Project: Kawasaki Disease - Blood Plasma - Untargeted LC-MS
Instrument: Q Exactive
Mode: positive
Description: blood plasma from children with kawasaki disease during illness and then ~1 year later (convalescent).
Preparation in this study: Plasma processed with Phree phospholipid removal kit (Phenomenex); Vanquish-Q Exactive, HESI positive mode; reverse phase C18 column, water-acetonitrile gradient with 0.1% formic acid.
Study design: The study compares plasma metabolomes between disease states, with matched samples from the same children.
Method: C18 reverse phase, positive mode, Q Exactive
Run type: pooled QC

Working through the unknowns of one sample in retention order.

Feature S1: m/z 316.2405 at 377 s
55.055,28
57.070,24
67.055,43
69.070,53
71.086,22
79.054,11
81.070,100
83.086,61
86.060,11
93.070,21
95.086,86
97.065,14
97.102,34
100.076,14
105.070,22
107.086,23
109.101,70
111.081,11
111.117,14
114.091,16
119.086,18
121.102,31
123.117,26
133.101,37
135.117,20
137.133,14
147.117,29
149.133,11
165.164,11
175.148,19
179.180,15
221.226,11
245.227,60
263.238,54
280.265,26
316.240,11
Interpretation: No formula scored well. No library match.

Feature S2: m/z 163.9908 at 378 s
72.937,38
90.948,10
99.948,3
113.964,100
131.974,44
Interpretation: Likely inorganic or metal-containing ion. Estimated probability 0.80.

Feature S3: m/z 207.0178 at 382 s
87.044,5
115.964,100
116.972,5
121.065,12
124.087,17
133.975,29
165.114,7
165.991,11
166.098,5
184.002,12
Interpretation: Likely inorganic or metal-containing ion. A better scan would help confirm this. Estimated probability 0.78.

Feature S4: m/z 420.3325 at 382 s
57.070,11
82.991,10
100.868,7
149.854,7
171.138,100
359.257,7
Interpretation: Tentative composition C22H46NO6+. Estimated probability 0.79.
Fragment ions: m/z 171.138 C10H19O2+; m/z 57.070 C4H9+
Chance of each structure for C22H42O6 [M+NH4]+: Triethylene glycol bis(2-ethylhexanoate), CCCCC(CC)C(=O)OCCOCCOCCOC(=O)C(CC)CCCC: 0.16; 2-[2-[2-(2-ethylhexanoyloxy)ethoxy]ethoxy]ethyl octanoate, CCCCCCCC(=O)OCCOCCOCCOC(=O)C(CC)CCCC: 0.04; none of these: 0.80

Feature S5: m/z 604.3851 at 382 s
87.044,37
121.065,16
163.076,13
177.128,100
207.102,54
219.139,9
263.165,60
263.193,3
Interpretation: Likely Cc1cc(CCC(=O)OCCOCCOCCOC(=O)CCc2cc(C)c(O)c(C(C)(C)C)c2)cc(C(C)(C)C)c1O (C34H50O8, [M+NH4]+). Class: Benzene and substituted derivatives. Estimated probability 0.84.
Fragment ions: m/z 263.165 C16H23O3+ from *CCOC(=O)CCc1cc(C)c(O)c(C(C)(C)C)c1; m/z 219.139 C14H19O2+ from *C(=O)CCc1cc(C)c(O)c(C(C)(C)C)c1; m/z 207.102 C12H15O3+; m/z 177.128 C12H17O+ from *Cc1cc(C)c(O)c(C(C)(C)C)c1; m/z 163.076 C10H11O2+; m/z 121.065 C8H9O+; m/z 87.044 C4H7O2+
Chance of each structure for C34H50O8 [M+NH4]+: Cc1cc(CCC(=O)OCCOCCOCCOC(=O)CCc2cc(C)c(O)c(C(C)(C)C)c2)cc(C(C)(C)C)c1O: 0.84; none of these: 0.16

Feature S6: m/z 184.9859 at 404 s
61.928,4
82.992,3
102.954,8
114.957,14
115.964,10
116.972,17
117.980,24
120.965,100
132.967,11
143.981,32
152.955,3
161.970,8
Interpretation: Likely inorganic or metal-containing ion. A better scan would help confirm this. Estimated probability 0.78.

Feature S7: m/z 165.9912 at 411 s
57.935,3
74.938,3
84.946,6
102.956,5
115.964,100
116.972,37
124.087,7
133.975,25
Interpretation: Likely inorganic or metal-containing ion. Estimated probability 0.80.

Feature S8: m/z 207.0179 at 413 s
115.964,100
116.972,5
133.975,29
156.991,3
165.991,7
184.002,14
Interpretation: Likely inorganic or metal-containing ion. A better scan would help confirm this. Estimated probability 0.78.
